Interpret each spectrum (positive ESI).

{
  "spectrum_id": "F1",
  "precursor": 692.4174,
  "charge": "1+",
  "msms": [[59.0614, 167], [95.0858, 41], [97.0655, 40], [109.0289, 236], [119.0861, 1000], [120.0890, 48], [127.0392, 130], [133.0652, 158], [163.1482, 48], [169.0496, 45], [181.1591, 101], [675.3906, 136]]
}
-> Neutral losses: NH3 to 675.3906. Fragments with one fitting formula: 119.0861 C9H11+, 59.0614 C2H7N2+. Ranked ion formulas (unconfirmed): C42H54N5O4+ (91% of fragment height). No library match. It comes off at 4.2 min.

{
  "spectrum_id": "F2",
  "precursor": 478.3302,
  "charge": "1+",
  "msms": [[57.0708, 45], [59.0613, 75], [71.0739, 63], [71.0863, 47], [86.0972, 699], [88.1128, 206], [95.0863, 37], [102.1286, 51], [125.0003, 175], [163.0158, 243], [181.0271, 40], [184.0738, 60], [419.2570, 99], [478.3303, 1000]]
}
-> Probably LPC 16:0, C24H50NO7P, as [M+H-H2O]+. It comes off at 4.2 min.
Peaks:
- 57.0708: C4H9+
- 71.0863: C5H11+
- 86.0972: C5H12N+
- 88.1128: C5H14N+
- 95.0863: C7H11+
- 102.1286: C6H16N+
- 125.0003: C2H6O4P+
- 163.0158: C5H8O4P+
- 181.0271: C5H10O5P+
- 184.0738: C5H15NO4P+
- 419.2570: C21H40O6P+
- 478.3303: C24H49NO6P+ (precursor)

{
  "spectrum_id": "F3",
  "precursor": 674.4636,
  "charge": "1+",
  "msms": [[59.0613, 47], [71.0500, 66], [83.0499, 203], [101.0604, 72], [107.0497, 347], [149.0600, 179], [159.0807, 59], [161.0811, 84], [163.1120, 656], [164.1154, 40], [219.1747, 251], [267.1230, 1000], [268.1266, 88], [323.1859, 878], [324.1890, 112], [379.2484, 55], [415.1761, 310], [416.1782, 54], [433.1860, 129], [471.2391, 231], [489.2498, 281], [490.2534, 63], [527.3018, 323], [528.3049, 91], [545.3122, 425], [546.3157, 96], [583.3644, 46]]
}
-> [M+NH4]+ of C39H60O8, probably CC(C)(C)c1cc(CCC(=O)OCC(CO)(CO)COC(=O)CCc2cc(C(C)(C)C)c(O)c(C(C)(C)C)c2)cc(C(C)(C)C)c1O. Class: Benzene and substituted derivatives. It comes off at 4.3 min.
Peaks:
- 71.0500: C4H7O+
- 83.0499: C5H7O+
- 101.0604: C5H9O2+
- 107.0497: C7H7O+ hydroxybenzyl
- 149.0600: C9H9O2+
- 159.0807: C11H11O+
- 161.0811: C7H13O4+
- 163.1120: C11H15O+
- 219.1747: C15H23O+ (piece *Cc1cc(C(C)(C)C)c(O)c(C(C)(C)C)c1)
- 267.1230: C14H19O5+
- 323.1859: C18H27O5+
- 379.2484: C22H35O5+
- 433.1860: C23H29O8+
- 489.2498: C27H37O8+
- 545.3122: C31H45O8+
Structure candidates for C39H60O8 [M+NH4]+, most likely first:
- CC(C)(C)c1cc(CCC(=O)OCC(CO)(CO)COC(=O)CCc2cc(C(C)(C)C)c(O)c(C(C)(C)C)c2)cc(C(C)(C)C)c1O (0.76)
- other (0.24)

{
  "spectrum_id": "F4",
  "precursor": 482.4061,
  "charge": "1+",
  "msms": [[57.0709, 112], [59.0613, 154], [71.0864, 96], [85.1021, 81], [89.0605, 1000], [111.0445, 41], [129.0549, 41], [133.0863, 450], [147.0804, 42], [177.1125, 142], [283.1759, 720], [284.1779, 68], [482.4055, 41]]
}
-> Likely formula C25H52O7 ([M+NH4]+, ion C25H56NO7+). Class: Organooxygen compounds. It comes off at 4.3 min.
Peaks:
- 57.0709: C4H9+
- 71.0864: C5H11+
- 85.1021: C6H13+
- 111.0445: C6H7O2+
- 129.0549: C6H9O3+
- 147.0804: C10H11O+
- 283.1759: C12H27O7+
- 482.4055: C25H56NO7+ (precursor)
Structure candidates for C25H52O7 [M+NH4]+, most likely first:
- CCCCCCCCCCCCCOCCOCCOCCOCCOCCOCCO (0.28)
- CCCCCCCCCCCC(C)OCCOCCOCCOCCOCCOCCO (in silico) (0.06)
- other (0.66)

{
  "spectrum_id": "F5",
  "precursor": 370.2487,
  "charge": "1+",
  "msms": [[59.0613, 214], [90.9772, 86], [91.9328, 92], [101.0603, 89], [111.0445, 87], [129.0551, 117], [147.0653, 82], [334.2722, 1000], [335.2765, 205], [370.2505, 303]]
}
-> Neutral losses: HCl to 334.2722. Fragments with one fitting formula: 59.0613 C2H7N2+. No confident formula. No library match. It comes off at 4.3 min.

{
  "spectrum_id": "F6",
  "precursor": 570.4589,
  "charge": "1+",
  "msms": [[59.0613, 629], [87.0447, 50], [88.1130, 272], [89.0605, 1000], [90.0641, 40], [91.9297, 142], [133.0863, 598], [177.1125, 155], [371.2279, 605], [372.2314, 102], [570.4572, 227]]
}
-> Ion formula probably C29H64NO9+. It comes off at 4.3 min.
Peaks:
- 87.0447: C4H7O2+
- 89.0605: C4H9O2+
- 133.0863: C6H13O3+
- 177.1125: C8H17O4+
- 371.2279: C16H35O9+
- 570.4572: C29H64NO9+ (precursor)

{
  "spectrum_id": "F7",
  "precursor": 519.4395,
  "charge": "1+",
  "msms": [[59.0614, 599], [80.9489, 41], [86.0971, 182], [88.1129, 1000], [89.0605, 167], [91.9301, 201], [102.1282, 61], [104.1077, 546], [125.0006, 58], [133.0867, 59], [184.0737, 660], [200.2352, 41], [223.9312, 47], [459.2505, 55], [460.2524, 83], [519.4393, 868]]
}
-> Fragments with one fitting formula: 104.1077 C5H14NO+, 102.1282 C6H16N+, 89.0605 C4H9O2+, 88.1129 C5H14N+, 86.0971 C5H12N+, 59.0614 C2H7N2+. Possible markers: 104.1077 (choline), 89.0605 (polyethylene glycol unit). No confident formula. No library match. It comes off at 4.3 min.

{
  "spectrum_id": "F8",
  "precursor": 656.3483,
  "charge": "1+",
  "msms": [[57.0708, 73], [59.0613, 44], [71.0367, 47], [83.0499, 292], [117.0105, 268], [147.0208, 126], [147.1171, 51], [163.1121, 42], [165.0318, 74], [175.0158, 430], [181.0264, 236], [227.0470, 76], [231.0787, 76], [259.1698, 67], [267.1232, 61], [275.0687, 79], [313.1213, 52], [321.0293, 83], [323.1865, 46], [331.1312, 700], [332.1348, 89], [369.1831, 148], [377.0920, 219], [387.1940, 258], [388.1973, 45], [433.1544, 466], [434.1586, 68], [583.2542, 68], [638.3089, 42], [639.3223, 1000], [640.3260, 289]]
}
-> Neutral losses: NH3 to 639.3223. Fragments with one fitting formula: 147.1171 C11H15+, 57.0708 C4H9+. No confident formula. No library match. It comes off at 4.3 min.

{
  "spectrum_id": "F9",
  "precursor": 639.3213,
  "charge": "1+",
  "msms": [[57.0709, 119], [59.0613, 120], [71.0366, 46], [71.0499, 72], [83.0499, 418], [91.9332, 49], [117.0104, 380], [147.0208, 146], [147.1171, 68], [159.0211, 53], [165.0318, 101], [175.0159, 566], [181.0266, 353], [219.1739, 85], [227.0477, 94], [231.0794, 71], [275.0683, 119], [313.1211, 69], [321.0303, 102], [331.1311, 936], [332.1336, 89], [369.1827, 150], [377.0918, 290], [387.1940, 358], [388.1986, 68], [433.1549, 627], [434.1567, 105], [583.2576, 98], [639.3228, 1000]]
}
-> Fragments with one fitting formula: 147.1171 C11H15+, 59.0613 C2H7N2+, 57.0709 C4H9+. No confident formula. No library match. It comes off at 4.3 min.

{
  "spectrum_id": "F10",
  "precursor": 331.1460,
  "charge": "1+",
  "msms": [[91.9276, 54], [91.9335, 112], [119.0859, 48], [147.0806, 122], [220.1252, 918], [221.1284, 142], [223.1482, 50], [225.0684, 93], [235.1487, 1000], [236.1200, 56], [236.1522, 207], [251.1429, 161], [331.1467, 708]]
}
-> Ranked ion formulas (unconfirmed): C21H19N2O2+ (69% of fragment height). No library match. It comes off at 4.3 min.

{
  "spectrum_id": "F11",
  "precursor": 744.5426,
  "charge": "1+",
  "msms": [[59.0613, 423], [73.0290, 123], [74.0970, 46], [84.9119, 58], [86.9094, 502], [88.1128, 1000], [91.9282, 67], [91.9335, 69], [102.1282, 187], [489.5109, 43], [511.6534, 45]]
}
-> Fragments with one fitting formula: 102.1282 C6H16N+, 88.1128 C5H14N+, 73.0290 C3H5O2+, 59.0613 C2H7N2+. No confident formula. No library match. It comes off at 4.3 min.

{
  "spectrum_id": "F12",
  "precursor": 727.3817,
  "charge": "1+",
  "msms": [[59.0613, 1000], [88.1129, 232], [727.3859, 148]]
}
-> Ion formula probably C36H61N2O9P2+. Another ion of the same compound would help confirm this. It comes off at 4.3 min.
Peaks:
- 59.0613: C2H7N2+
- 88.1129: C5H14N+
- 727.3859: C36H61N2O9P2+ (precursor)

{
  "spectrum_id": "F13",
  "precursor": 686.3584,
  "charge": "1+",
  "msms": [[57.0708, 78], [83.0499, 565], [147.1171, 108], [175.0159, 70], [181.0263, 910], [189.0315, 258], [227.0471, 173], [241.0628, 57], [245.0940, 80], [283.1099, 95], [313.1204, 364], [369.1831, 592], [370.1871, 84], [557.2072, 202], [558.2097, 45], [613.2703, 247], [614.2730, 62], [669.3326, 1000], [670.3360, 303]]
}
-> Likely formula C34H54O9P2 ([M+NH4]+, ion C34H58NO9P2+). It comes off at 4.3 min.
Peaks:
- 57.0708: C4H9+
- 83.0499: C5H7O+
- 147.1171: C11H15+
- 175.0159: C6H8O4P+
- 181.0263: C5H10O5P+
- 189.0315: C7H10O4P+
- 227.0471: C10H12O4P+
- 241.0628: C11H14O4P+
- 245.0940: C11H18O4P+
- 283.1099: C14H20O4P+
- 313.1204: C15H22O5P+
- 369.1831: C19H30O5P+
- 557.2072: C26H39O9P2+
- 613.2703: C30H47O9P2+
- 669.3326: C34H55O9P2+

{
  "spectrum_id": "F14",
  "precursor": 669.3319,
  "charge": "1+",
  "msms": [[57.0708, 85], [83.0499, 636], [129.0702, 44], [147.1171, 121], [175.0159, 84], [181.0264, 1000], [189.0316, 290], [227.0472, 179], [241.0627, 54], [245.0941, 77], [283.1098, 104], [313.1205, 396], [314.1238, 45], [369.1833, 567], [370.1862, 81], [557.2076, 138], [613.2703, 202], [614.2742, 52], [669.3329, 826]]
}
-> Likely formula C34H54O9P2 ([M+H]+, ion C34H55O9P2+). It comes off at 4.3 min.
Peaks:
- 57.0708: C4H9+
- 83.0499: C5H7O+
- 129.0702: C10H9+
- 147.1171: C11H15+
- 175.0159: C6H8O4P+
- 181.0264: C5H10O5P+
- 189.0316: C7H10O4P+
- 227.0472: C10H12O4P+
- 241.0627: C11H14O4P+
- 245.0941: C11H18O4P+
- 283.1098: C14H20O4P+
- 313.1205: C15H22O5P+
- 369.1833: C19H30O5P+
- 557.2076: C26H39O9P2+
- 613.2703: C30H47O9P2+
- 669.3329: C34H55O9P2+ (precursor)
Structure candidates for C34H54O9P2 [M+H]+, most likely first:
- COP(=O)(OCC1(CO)COP(=O)(Oc2ccc(C(C)(C)C)cc2C(C)(C)C)OC1)Oc1ccc(C(C)(C)C)cc1C(C)(C)C (in silico) (0.19)
- other (0.81)

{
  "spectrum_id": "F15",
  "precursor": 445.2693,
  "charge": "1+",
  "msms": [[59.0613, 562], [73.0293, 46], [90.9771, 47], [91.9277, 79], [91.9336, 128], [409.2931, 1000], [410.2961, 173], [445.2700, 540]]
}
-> Neutral losses: HCl to 409.2931. Fragments with one fitting formula: 59.0613 C2H7N2+. No confident formula. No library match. It comes off at 4.3 min.

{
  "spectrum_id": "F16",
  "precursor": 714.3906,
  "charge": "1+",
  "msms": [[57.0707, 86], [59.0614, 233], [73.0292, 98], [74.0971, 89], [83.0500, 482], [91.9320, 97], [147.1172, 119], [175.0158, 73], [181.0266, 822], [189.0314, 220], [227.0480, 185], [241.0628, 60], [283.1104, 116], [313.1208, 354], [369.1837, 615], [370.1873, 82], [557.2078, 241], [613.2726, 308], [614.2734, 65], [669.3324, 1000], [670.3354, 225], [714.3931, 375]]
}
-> Neutral losses: C2H7N to 669.3324. Fragments with one fitting formula: 147.1172 C11H15+, 74.0971 C4H12N+, 73.0292 C3H5O2+, 59.0614 C2H7N2+, 57.0707 C4H9+. No confident formula. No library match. It comes off at 4.3 min.

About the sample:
Organism: Homo sapiens
Mass spectrometer: Q-Exactive
Preparation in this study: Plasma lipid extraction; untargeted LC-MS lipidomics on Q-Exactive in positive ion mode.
Material: plasma
Method: positive mode LC-MS, Q-Exactive
Clinical group: early-stage lung cancer
Title: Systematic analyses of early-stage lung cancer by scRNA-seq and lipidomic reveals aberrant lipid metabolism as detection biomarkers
